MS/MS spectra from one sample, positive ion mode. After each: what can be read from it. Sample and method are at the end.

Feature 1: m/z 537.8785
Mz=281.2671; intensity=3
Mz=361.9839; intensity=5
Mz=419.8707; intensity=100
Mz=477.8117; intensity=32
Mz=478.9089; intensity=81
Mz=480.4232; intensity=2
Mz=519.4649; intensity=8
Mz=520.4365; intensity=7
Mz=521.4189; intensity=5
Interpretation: Likely inorganic or metal-containing ion. This scan alone may not settle the call. Observed at 29.0 min.

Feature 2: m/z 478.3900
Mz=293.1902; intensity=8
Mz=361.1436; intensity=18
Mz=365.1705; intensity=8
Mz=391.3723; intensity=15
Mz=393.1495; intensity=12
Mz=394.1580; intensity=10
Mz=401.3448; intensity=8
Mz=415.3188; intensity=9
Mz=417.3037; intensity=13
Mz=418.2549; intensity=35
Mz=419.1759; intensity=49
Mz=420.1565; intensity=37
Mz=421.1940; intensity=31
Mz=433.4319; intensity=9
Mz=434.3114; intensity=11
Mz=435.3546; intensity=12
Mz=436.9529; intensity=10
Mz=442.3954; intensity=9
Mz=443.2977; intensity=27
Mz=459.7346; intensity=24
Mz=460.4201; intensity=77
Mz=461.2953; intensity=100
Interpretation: Tentative composition C29H52NO4+. This scan alone may not settle the call. Observed at 30.2 min.

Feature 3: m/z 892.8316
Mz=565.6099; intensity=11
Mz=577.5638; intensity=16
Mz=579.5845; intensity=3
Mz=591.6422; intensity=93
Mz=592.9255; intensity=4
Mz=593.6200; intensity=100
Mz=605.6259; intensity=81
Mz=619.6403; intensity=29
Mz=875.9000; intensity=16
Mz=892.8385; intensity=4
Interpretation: Tentative composition C56H110NO6+. Observed at 29.0 min.
Fragment ions: 892.8385 C56H110NO6+ (precursor); 619.6403 C42H83O2+; 605.6259 C41H81O2+; 591.6422 C41H83O+

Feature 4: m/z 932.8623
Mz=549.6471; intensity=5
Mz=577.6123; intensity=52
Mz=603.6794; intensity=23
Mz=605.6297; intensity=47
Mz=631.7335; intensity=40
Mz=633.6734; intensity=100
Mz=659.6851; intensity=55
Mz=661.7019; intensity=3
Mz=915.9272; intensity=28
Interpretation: Tentative composition C59H114NO6+. Observed at 29.5 min.

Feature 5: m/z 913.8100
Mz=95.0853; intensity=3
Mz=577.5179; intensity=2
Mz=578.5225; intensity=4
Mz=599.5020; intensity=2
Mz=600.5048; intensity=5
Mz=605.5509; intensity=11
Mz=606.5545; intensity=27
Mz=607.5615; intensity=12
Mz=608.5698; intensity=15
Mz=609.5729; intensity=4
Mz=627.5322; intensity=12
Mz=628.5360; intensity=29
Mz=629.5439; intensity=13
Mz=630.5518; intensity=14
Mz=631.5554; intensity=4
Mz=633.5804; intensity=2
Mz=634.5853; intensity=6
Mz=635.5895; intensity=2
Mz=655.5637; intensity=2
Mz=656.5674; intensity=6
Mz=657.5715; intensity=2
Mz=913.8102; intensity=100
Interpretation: Tentative composition C57H108NaO6+. The selected precursor is its M+2 isotope peak. Observed at 29.6 min.

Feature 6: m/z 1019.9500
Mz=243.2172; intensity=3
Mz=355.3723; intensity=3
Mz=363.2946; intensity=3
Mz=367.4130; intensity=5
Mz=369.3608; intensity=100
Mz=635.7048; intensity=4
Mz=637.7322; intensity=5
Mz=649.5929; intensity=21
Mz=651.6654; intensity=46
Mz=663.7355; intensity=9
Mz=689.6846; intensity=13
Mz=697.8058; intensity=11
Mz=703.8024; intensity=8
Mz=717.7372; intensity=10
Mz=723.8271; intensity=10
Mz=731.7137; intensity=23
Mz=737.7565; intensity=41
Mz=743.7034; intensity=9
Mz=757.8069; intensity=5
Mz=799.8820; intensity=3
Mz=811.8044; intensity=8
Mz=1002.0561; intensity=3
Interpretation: Tentative composition C72H123O2+. This scan alone may not settle the call. Observed at 29.5 min.

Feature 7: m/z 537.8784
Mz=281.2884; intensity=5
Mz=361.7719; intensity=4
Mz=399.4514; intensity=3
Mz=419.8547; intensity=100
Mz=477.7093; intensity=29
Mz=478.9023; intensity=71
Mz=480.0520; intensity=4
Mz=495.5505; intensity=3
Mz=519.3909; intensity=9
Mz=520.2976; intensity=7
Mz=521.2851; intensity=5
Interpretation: Likely inorganic or metal-containing ion. This scan alone may not settle the call. Observed at 29.6 min.

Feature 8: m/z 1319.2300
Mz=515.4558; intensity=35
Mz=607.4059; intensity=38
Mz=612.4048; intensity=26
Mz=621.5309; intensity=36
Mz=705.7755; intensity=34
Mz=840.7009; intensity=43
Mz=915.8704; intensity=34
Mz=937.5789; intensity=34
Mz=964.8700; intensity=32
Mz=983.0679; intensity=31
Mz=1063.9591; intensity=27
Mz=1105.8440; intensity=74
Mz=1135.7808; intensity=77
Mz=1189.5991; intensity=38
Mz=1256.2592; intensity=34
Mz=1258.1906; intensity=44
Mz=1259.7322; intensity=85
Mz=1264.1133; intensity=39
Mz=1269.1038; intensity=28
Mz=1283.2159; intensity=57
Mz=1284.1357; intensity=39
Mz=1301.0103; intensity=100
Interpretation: Ion formula C90H160NO4+; adduct and structure open. This ion alone may not settle the call. Much of the strong signal is not assigned to this ion. Observed at 29.3 min.

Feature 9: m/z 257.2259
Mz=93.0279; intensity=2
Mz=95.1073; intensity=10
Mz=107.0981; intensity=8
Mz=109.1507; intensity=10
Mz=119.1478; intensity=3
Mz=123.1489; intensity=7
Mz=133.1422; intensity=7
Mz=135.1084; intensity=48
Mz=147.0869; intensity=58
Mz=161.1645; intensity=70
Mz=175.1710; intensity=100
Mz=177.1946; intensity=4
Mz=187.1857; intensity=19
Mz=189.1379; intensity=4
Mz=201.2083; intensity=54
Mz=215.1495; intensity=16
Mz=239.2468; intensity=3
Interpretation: Ion formula C19H29+; adduct and structure open. This scan alone may not settle the call. Much of the strong signal is not assigned to this ion. Observed at 29.4 min.

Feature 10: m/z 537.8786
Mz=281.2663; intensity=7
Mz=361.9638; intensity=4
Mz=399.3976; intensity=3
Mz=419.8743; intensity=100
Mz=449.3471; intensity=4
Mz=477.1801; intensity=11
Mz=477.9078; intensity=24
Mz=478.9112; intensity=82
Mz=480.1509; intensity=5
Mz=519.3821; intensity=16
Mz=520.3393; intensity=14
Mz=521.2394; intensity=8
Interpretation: Likely inorganic or metal-containing ion. This scan alone may not settle the call. Observed at 30.5 min.

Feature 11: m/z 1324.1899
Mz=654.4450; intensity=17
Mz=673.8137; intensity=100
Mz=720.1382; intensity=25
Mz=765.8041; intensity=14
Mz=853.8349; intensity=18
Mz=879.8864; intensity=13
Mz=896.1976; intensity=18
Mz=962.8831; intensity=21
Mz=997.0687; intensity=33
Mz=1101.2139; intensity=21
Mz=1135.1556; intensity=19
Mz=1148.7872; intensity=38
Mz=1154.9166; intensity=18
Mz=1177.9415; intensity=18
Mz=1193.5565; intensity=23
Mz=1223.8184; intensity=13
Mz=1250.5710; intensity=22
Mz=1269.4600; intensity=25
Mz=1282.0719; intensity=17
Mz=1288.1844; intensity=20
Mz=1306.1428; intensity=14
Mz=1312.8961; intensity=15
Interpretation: Ion formula C90H156NaO4+; adduct and structure open. This ion alone may not settle the call. Observed at 29.5 min.

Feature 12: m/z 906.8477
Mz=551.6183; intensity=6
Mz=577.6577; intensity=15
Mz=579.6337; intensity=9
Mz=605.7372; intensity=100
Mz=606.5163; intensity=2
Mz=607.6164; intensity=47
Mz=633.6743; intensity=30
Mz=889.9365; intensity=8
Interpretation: Ion formula C57H112NO6+; adduct and structure open. This scan alone may not settle the call. Observed at 29.5 min.

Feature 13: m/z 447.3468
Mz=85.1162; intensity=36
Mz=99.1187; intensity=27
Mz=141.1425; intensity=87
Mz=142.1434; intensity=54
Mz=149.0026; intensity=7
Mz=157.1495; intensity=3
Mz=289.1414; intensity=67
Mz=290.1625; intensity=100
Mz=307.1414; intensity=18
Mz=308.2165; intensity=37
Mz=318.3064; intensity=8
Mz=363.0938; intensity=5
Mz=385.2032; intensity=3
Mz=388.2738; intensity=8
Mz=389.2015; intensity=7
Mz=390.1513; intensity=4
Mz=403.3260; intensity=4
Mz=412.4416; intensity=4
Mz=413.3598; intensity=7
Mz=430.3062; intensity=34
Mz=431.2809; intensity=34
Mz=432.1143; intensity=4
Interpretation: Tentative composition C28H47O4+. This scan alone may not settle the call. Much of the strong signal is not assigned to this ion. Observed at 29.9 min.

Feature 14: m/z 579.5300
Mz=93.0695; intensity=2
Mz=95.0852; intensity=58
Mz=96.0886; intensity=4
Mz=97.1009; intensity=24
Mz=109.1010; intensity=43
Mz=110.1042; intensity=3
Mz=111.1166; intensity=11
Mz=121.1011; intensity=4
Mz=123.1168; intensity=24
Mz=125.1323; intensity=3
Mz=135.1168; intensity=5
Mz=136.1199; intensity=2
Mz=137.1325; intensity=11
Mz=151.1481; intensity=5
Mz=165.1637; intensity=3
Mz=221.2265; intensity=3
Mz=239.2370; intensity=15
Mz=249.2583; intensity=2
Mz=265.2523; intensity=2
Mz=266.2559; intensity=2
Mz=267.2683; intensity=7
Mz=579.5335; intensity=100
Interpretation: Tentative composition C37H71O4+. Observed at 28.8 min.
Fragment ions: 579.5335 C37H71O4+ (precursor); 267.2683 C18H35O+; 239.2370 C16H31O+; 221.2265 C16H29+; 165.1637 C12H21+; 151.1481 C11H19+; 137.1325 C10H17+; 135.1168 C10H15+; 125.1323 C9H17+; 123.1168 C9H15+; 121.1011 C9H13+; 111.1166 C8H15+; 109.1010 C8H13+; 97.1009 C7H13+; 95.0852 C7H11+

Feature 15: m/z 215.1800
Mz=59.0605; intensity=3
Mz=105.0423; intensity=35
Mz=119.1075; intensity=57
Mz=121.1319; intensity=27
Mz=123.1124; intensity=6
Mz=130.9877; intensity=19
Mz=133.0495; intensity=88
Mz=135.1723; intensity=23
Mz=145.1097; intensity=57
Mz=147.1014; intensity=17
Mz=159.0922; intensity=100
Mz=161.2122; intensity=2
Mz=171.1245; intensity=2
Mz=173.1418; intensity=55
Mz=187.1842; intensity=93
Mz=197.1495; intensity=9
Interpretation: Mass differences fit CO to 187.1842. Formula: undetermined. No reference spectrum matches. Observed at 29.4 min.

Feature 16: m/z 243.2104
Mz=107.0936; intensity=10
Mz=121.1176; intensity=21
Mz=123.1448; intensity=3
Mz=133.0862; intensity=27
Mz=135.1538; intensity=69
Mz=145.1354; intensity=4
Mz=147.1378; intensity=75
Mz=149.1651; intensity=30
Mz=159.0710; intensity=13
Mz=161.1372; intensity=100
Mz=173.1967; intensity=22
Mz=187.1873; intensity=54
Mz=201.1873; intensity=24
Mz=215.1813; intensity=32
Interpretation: Ion formula C18H27+; adduct and structure open. This scan alone may not settle the call. Much of the strong signal is not assigned to this ion. Observed at 29.4 min.

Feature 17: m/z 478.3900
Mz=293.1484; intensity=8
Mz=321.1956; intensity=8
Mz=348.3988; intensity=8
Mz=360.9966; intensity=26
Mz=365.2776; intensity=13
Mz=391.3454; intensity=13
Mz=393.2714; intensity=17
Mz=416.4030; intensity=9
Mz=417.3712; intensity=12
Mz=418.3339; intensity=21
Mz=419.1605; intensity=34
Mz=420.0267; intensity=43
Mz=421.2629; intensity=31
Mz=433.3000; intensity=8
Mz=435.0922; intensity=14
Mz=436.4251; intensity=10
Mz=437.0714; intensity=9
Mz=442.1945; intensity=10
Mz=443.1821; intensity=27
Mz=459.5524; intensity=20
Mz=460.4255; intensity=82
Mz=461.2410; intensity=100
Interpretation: Tentative composition C29H52NO4+. This scan alone may not settle the call. Observed at 29.8 min.

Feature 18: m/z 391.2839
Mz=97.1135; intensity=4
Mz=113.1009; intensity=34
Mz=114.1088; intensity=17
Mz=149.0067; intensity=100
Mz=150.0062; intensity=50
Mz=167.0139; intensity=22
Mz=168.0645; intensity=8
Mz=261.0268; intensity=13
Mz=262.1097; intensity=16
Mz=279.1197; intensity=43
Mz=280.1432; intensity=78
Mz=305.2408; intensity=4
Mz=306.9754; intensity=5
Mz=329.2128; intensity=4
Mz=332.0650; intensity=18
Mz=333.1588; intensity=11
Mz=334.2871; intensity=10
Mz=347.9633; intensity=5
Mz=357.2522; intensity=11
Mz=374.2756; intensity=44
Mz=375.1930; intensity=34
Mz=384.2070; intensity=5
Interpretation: Ion formula C24H39O4+; adduct and structure open. This scan alone may not settle the call. Much of the strong signal is not assigned to this ion. Observed at 30.6 min.

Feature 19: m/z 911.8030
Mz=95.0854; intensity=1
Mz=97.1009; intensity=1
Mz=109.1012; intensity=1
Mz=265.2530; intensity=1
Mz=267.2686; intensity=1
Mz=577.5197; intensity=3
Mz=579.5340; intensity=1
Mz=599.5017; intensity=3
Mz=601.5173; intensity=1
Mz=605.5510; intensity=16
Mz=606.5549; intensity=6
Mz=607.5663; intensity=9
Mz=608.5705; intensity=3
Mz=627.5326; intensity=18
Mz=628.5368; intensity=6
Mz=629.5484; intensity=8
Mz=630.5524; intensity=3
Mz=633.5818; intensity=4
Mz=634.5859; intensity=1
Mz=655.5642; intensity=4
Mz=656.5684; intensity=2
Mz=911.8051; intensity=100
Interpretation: Likely formula C57H108O6 ([M+Na]+, ion C57H108NaO6+). Class: Glycerolipids. Observed at 29.5 min.
Fragment ions: 911.8051 C57H108NaO6+ (precursor); 655.5642 C41H76NaO4+; 627.5326 C39H72NaO4+; 605.5510 C39H73O4+; 599.5017 C37H68NaO4+; 577.5197 C37H69O4+; 267.2686 C18H35O+; 265.2530 C18H33O+; 109.1012 C8H13+; 97.1009 C7H13+; 95.0854 C7H11+

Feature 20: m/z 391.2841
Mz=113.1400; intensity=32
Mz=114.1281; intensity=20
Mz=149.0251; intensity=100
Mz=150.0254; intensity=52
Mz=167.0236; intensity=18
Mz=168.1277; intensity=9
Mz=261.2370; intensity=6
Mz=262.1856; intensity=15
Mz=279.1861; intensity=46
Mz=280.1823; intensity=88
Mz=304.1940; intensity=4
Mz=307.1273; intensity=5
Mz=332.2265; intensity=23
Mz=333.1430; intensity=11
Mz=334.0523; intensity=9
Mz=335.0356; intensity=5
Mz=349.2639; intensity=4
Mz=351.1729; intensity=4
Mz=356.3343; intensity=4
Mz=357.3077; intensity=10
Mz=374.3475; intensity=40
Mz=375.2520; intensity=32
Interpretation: Tentative composition C24H39O4+. Much of the strong signal is not assigned to this ion. Observed at 29.9 min.

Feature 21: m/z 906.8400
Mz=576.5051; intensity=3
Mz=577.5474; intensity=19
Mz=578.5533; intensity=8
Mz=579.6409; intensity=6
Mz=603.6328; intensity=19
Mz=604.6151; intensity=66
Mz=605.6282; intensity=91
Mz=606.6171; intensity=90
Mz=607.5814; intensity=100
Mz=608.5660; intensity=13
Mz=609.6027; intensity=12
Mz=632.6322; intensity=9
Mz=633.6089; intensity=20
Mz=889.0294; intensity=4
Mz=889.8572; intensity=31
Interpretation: Tentative composition C57H110NO6+. The selected precursor is its M+2 isotope peak. Observed at 28.9 min.

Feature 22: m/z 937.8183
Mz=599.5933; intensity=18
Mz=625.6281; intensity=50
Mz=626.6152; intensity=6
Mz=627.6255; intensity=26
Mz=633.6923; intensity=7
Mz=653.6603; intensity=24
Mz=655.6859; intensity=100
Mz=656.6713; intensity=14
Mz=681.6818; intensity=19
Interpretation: Ion formula C59H110NaO6+; adduct and structure open. This scan alone may not settle the call. Observed at 29.5 min.

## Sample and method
Source: Homo sapiens
MS platform: LTQ Velos ETD
Preparation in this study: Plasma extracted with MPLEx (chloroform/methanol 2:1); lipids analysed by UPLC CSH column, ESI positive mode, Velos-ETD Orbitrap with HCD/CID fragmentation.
Material: blood plasma
Clinical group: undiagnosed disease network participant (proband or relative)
Method: LC-MS/MS lipidomics, positive mode
Study: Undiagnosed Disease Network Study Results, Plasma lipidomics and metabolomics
